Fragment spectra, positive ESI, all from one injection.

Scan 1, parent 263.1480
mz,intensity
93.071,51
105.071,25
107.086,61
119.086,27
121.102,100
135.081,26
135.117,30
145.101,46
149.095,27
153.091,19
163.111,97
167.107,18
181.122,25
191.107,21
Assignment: By mass alone: 145.101 C11H13+, 135.117 C10H15+, 135.081 C9H11O+, 107.086 C8H11+. No confident formula. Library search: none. Observed at 183 s.

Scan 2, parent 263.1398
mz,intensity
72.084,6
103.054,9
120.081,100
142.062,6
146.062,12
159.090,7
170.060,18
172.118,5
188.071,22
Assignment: By mass alone: 120.081 C8H10N+, 103.054 C8H7+. No confident formula. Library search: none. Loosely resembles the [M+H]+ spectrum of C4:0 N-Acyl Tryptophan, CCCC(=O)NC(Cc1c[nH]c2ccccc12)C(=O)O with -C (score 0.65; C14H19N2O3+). Observed at 105 s.

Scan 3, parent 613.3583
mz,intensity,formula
148.077,4,
150.091,4,
166.087,17,C9H12NO2+
167.089,7,
168.101,10,C9H14NO2+
169.104,4,
180.101,100,C10H14NO2+
181.103,11,
293.183,7,C11H25N4O5+
294.187,4,
301.158,4,
303.170,6,C17H23N2O3+
305.182,4,C12H25N4O5+
337.098,3,
Assignment: C33H49N4O7+; most likely C33H48N4O7 as [M+H]+. No structure assigned. Class: Tetrapyrroles and derivatives. Estimated probability 0.86. Observed at 285 s.

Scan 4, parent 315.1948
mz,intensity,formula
105.034,29,
107.050,13,C7H7O+
133.065,43,C9H9O+
145.065,14,C10H9O+
149.059,100,C9H9O2+
150.063,8,
159.080,7,C11H11O+
161.060,21,C10H9O2+
179.070,10,C10H11O3+
211.147,11,
239.106,16,
241.195,7,C18H25+
251.178,8,
263.103,10,
Assignment: C20H27O3+; most likely C20H26O3 as [M+H]+. No structure assigned. Estimated probability 0.73. Observed at 214 s.
Structure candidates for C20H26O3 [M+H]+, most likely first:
  15% COc1cc2c(ccc1=O)C1CCC3(C)C(O)CCC3C1CC2
  13% Estradiol acetate, CC(=O)Oc1ccc2c(c1)CCC1C2CCC2(C)C(O)CCC12
  5% COc1cc2c(ccc1=O)CCC1C2CCC2(C)C(O)CCC12
  67% not listed

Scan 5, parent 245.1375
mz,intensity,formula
79.057,12,
91.056,26,
119.086,100,C9H11+
120.090,18,
121.100,29,C9H13+
133.101,26,C10H13+
135.118,18,
137.096,41,C9H13O+
145.100,15,C11H13+
149.096,13,C10H13O+
161.096,24,C11H13O+
163.111,16,
165.091,19,C10H13O2+
179.107,14,C11H15O2+
Assignment: Ion formula probably C12H21O5+. Estimated probability 0.65. Observed at 183 s.

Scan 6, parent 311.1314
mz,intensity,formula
120.081,5,C8H10N+
123.044,5,
258.128,20,
259.135,100,C19H17N+•
260.139,15,
267.080,14,C17H14ClN+•
279.080,9,
282.101,29,
284.101,8,
292.088,4,
294.104,31,C19H17ClN+
295.109,8,
296.099,12,
311.129,7,C19H20ClN2+ precursor
Assignment: [M+H]+ of C19H19ClN2, probably Desloratadine, Clc1ccc2c(c1)CCc1cccnc1C2=C1CCNCC1. Class: Benzazepines. Estimated probability 0.82. Observed at 201 s.
Structure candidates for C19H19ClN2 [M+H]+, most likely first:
  82% Desloratadine, Clc1ccc2c(c1)CCc1cccnc1C2=C1CCNCC1
  4% Clc1ccc2c(c1)CCc1ccncc1C2=C1CCNCC1
  14% not listed

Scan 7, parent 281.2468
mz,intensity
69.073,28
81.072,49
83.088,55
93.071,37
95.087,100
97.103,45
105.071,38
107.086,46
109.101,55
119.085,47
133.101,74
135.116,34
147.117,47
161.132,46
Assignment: Composition C18H33O2+; not identified further. This scan alone may not settle the call. Observed at 480 s.

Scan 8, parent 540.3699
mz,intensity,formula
120.081,41,C8H10N+
123.042,21,
135.117,16,C10H15+
161.132,11,C12H17+
166.086,100,C9H12NO2+
193.082,11,
213.163,11,C16H21+
215.176,15,
237.107,11,
277.139,14,
321.257,27,C24H33+
339.270,47,
504.351,42,
505.354,25,C33H47NO3+•
Assignment: Tentatively Phe-DCA, CC(CCC(=O)NC(Cc1ccccc1)C(=O)O)C1CCC2C3CCC4CC(O)CCC4(C)C3CC(O)C12C or a related isomer (C33H49NO5, [M+H]+). The call may need more than this one scan. Estimated probability 0.57. Observed at 377 s.
Structure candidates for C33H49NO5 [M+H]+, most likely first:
  23% Phe-DCA, CC(CCC(=O)NC(Cc1ccccc1)C(=O)O)C1CCC2C3CCC4CC(O)CCC4(C)C3CC(O)C12C
  5% Phenylalanine conjugated chenodeoxycholic acid, CC(CCC(=O)NC(Cc1ccccc1)C(=O)O)C1CCC2C3C(O)CC4CC(O)CCC4(C)C3CCC12C
  72% not listed

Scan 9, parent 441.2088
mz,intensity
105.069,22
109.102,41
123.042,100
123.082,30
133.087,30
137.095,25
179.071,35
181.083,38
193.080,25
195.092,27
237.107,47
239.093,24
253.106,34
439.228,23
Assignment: By mass alone: 109.102 C8H13+, 105.069 C8H9+. No confident formula. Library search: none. Observed at 455 s.

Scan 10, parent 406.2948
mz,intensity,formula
145.100,38,C11H13+
147.117,38,C11H15+
159.117,17,C12H15+
199.148,14,C15H19+
245.153,14,C16H21O2+
309.257,54,C23H33+
325.252,100,C23H33O+
326.256,20,
335.235,20,C24H31O+
337.252,20,
353.248,42,C24H33O2+
355.261,53,
371.257,53,C24H35O3+
373.274,15,
Assignment: C24H40NO4+; most likely C24H36O4 as [M+NH4]+. No structure assigned. Class: Steroids and steroid derivatives. Estimated probability 0.86. Observed at 345 s.
Structure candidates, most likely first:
  49% 3,12-Diketocholanic acid, CC(CCC(=O)O)C1CCC2C3CCC4CC(=O)CCC4(C)C3CC(=O)C12C as [M+NH4]+
  4% CC(CCC(N)=O)C1CCC2C3C(O)CC4CC(O)CCC4(C)C3CC(=O)C12C as [M+H]+
  3% 7,12-Dioxo-5beta-cholan-24-oic acid, CC(CCC(=O)O)C1CCC2C3C(=O)CC4CCCCC4(C)C3CC(=O)C12C as [M+NH4]+
  44% not listed

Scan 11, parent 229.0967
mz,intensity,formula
110.070,5,
115.055,8,C9H7+
117.073,4,
130.065,7,C9H8N+
142.066,5,
143.071,12,
144.081,7,C10H10N+
157.087,4,
158.097,24,C11H12N+
168.074,6,
183.092,100,C12H11N2+
184.097,8,
Assignment: [M+H]+ of C13H12N2O2; best candidate, uncertain: CC1=NC(C(=O)O)Cc2c1[nH]c1ccccc21. Estimated probability 0.69. Observed at 158 s.
Structure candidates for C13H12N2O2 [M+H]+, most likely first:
  69% CC1=NC(C(=O)O)Cc2c1[nH]c1ccccc21
  31% not listed

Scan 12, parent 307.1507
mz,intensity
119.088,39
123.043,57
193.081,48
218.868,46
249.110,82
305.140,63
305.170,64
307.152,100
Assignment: Ion formula probably C15H24NaO5+. Observed at 534 s.

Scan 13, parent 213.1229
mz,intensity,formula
84.083,6,
95.063,4,
108.069,24,C6H8N2+•
109.079,5,
121.076,6,C7H9N2+
122.084,14,C7H10N2+•
123.092,100,C7H11N2+
124.097,9,
147.092,10,C9H11N2+
151.086,5,C8H11N2O+
153.102,9,C8H13N2O+
166.033,11,
169.095,5,
213.123,17,C10H17N2O3+ precursor
Assignment: C10H17N2O3+; most likely C10H16N2O3 as [M+H]+. No structure assigned. Estimated probability 0.84. Observed at 14 s.

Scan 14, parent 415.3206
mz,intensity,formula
107.087,16,
119.087,41,
133.101,16,C10H13+
135.116,24,C10H15+
145.101,19,C11H13+
147.115,19,
159.117,25,C12H15+
161.131,23,
199.148,17,C15H19+
213.163,22,
239.177,14,
357.279,25,C24H37O2+
397.311,100,C27H41O2+
398.313,31,
Assignment: Composition C27H43O3+; not identified further. Class: Steroids and steroid derivatives. This scan alone may not settle the call. Estimated probability 0.98. Observed at 366 s.

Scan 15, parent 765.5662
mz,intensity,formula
261.186,3,
321.257,3,
337.252,10,C24H33O+
338.255,3,
339.267,10,C24H35O+
355.262,33,C24H35O2+
356.266,8,
357.278,100,C24H37O2+
358.281,24,
359.285,3,
373.273,27,C24H37O3+
374.277,7,
375.288,7,C24H39O3+
391.281,6,
Assignment: Ion formula probably C48H77O7+. Estimated probability 0.76. Observed at 337 s.

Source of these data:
Sample origin: Homo sapiens
Acquired on: maXis
Study design: Human fecal samples were collected at baseline and after ketone supplementation added to a ketogenic diet. The untargeted metabolomics design compares the same participants before and after supplementation.
Preparation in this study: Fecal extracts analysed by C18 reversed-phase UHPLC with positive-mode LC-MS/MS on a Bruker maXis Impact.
Material: feces
Treatment: baseline before ketone supplementation
Time: baseline
Method: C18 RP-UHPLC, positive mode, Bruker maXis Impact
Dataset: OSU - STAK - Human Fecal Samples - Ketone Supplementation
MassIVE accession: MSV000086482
